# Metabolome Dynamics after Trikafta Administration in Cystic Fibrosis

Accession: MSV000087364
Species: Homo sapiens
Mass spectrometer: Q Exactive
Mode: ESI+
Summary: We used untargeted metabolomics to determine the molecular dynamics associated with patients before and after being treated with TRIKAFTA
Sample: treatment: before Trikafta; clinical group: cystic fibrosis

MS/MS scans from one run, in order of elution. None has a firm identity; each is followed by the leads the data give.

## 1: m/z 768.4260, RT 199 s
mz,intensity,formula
70.0652,100,C4H8N+
84.0443,6,C4H6NO+
84.0808,11,C5H10N+
86.0965,3,
98.0599,2,
102.0550,3,
110.0713,3,
115.0867,2,
116.0705,2,
129.1023,6,C6H13N2O+
130.0862,4,
147.1130,4,C6H15N2O2+
155.0817,3,
173.0922,3,
183.1494,12,C10H19N2O+
201.0872,3,
211.1443,6,C11H19N2O2+
226.1548,2,
244.1652,11,C11H22N3O3+
325.1866,5,
525.2662,2,
568.3435,3,
750.4178,3,
768.4249,46,C34H58N9O11+ precursor
Interpretation: [M+H]+ of C34H57N9O11; a weak lead is CC(C)CC(NC(=O)C1CCCN1C(=O)C(C)NC(=O)C(N)CCC(=O)O)C(=O)NC(CC(N)=O)C(=O)N1CCCC1C(=O)NC(CCCCN)C(=O)O or something close to it. Class: Polypeptides. Estimated probability 0.51.
Structure candidates for C34H57N9O11 [M+H]+, most likely first: CC(C)CC(NC(=O)C1CCCN1C(=O)C(C)NC(=O)C(N)CCC(=O)O)C(=O)NC(CC(N)=O)C(=O)N1CCCC1C(=O)NC(CCCCN)C(=O)O (0.21) | other (0.79)

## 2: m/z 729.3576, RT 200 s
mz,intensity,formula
70.0651,100,C4H8N+
83.0603,5,C4H7N2+
84.0444,7,C4H6NO+
84.0807,5,C5H10N+
86.0964,10,C5H12N+
98.0601,7,C5H8NO+
110.0714,3,
124.0870,74,C6H10N3+
126.0550,3,
127.0866,8,C6H11N2O+
129.1022,5,C6H13N2O+
136.0758,21,C8H10NO+
147.0764,3,
155.0815,6,C7H11N2O2+
183.1491,7,C10H19N2O+
190.0972,3,
227.1139,21,
233.1280,5,C13H17N2O2+
235.1187,6,
242.1286,7,C14H16N3O+
244.1289,6,
261.1234,3,
263.1136,4,
281.1243,4,
356.1562,5,
654.3248,4,C32H44N7O8+ (C2H5NO2 lost)
711.3468,3,
729.3556,53,C34H49N8O10+ precursor
Interpretation: Ion C34H49N8O10+, likely [M+H]+ of C34H48N8O10; structure open. Class: Polypeptides. Estimated probability 0.80.

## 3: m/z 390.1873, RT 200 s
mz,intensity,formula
56.0497,6,C3H6N+
70.0651,5,C4H8N+
72.0808,4,C4H10N+
84.0444,100,C4H6NO+
84.0809,2,
85.0284,2,
86.0964,75,C5H12N+
102.0550,42,C4H8NO2+
122.0601,3,
129.0658,9,C5H9N2O2+
130.0500,3,
132.1019,71,C6H14NO2+
150.0552,2,
167.0816,12,C8H11N2O2+
168.0650,4,
195.0766,10,C9H11N2O3+ (C7H17NO5 lost)
197.1283,9,C10H17N2O2+ (C6H11NO6 lost)
213.0868,9,C9H13N2O4+ (C7H15NO4 lost)
231.0978,12,C9H15N2O5+ (C7H13NO3 lost)
241.0818,20,C10H13N2O5+ (C6H15NO3 lost)
243.1341,9,C11H19N2O4+ (C5H9NO4 lost)
259.0918,11,C10H15N2O6+ (C6H13NO2 lost)
354.1645,4,C16H24N3O6+ (2 H2O lost)
372.1773,3,
Interpretation: [M+H]+ of C16H27N3O8; a weak lead is Glu-Glu-Leu, CC(C)CC(NC(=O)C(CCC(=O)O)NC(=O)C(N)CCC(=O)O)C(=O)O or something close to it. Class: Polypeptides. A better scan would help confirm this. Estimated probability 0.52.
Structure candidates for C16H27N3O8 [M+H]+, most likely first: Glu-Glu-Leu, CC(C)CC(NC(=O)C(CCC(=O)O)NC(=O)C(N)CCC(=O)O)C(=O)O (0.27) | Glu-Glu-Ile, CCC(C)C(NC(=O)C(CCC(=O)O)NC(=O)C(N)CCC(=O)O)C(=O)O (0.05) | other (0.68)

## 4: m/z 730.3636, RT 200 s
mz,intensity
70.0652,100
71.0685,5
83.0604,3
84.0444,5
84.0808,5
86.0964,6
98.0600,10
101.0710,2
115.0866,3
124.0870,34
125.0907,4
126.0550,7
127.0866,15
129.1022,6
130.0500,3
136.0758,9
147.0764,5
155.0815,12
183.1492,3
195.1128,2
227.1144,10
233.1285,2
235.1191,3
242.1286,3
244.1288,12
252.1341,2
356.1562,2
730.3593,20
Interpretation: Ion formula probably C34H49N8O10+. The selected precursor is its M+1 isotope peak. Estimated probability 0.71.

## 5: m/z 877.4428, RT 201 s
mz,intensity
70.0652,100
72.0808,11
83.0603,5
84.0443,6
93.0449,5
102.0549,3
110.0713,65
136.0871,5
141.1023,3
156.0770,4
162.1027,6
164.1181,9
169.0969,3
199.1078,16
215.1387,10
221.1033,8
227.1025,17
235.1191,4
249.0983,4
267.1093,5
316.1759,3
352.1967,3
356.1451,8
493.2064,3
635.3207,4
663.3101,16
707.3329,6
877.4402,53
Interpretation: Fragments with one fitting formula: 84.0443 C4H6NO+, 83.0603 C4H7N2+, 72.0808 C4H10N+, 70.0652 C4H8N+. Commonly read as 70.0652 (proline immonium), though other structures fit.

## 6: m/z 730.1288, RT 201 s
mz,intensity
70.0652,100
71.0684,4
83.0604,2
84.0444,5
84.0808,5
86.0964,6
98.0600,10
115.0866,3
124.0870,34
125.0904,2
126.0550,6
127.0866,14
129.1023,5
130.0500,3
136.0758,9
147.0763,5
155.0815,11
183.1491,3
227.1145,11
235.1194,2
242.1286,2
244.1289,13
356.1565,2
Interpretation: Fragments with one fitting formula: 86.0964 C5H12N+, 84.0444 C4H6NO+, 70.0652 C4H8N+. Commonly read as 70.0652 (proline immonium), though other structures fit.

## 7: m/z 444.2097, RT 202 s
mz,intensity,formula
60.0446,3,
70.0288,3,
70.0651,9,C4H8N+
72.0807,2,
74.0237,6,C2H4NO2+
84.0443,5,C4H6NO+
84.0808,4,C5H10N+
86.0964,100,C5H12N+
87.0553,16,C3H7N2O+
88.0392,2,
116.0345,3,
126.0551,4,C6H8NO2+
129.1023,4,
133.0608,73,C4H9N2O3+
171.0766,2,
181.0608,3,
229.1183,3,
246.1445,10,C10H20N3O4+ (C8H10N2O4 lost)
266.1497,4,C13H20N3O3+ (C5H10N2O5 lost)
284.1603,3,
294.1439,3,
312.1553,3,
381.1772,3,
Interpretation: Ion C18H30N5O8+, likely [M+H]+ of C18H29N5O8; structure open. Estimated probability 0.85.
Structure candidates for C18H29N5O8 [M+H]+, most likely first: CC(C)CC(NC(=O)C(CO)NC(=O)C1CCC(=O)N1)C(=O)NC(CC(N)=O)C(=O)O (in silico) (0.16) | other (0.84)

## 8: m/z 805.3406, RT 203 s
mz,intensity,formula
56.0497,8,C3H6N+
60.0446,5,C2H6NO+
70.0651,83,C4H8N+
71.0684,2,
84.0445,6,C4H6NO+
84.0807,88,C5H10N+
88.0393,10,C3H6NO2+
101.1073,2,
102.0550,3,
104.0529,7,C4H10NS+
115.0867,4,
129.1022,100,C6H13N2O+
139.0868,3,
171.0763,3,
184.1086,2,
185.0923,10,
209.0917,6,
213.0869,14,
219.0799,4,
221.0952,2,
226.1187,16,C10H16N3O3+
244.1292,7,
355.1589,5,
373.1712,5,
433.1747,9,
585.2515,5,
716.2940,3,
805.3379,74,C32H53N8O14S+ precursor
Interpretation: Ion C32H53N8O14S+, likely [M+H]+ of C32H52N8O14S; structure open. Estimated probability 0.71.
Structure candidates for C32H52N8O14S [M+H]+, most likely first: CSCCC(NC(=O)C(CC(=O)O)NC(=O)C1CCCN1C(=O)C(CCC(=O)O)NC(=O)C(CCCCN)NC(=O)C(N)CC(=O)O)C(=O)NC(C)C(=O)O (in silico) (0.07) | CSCCC(NC(=O)C(CC(=O)O)NC(=O)C1CCCN1C(=O)C(CCCCN)NC(=O)C(CC(=O)O)NC(=O)C(CO)NC(C)=O)C(=O)NC(C)C(=O)O (0.06) | other (0.87)
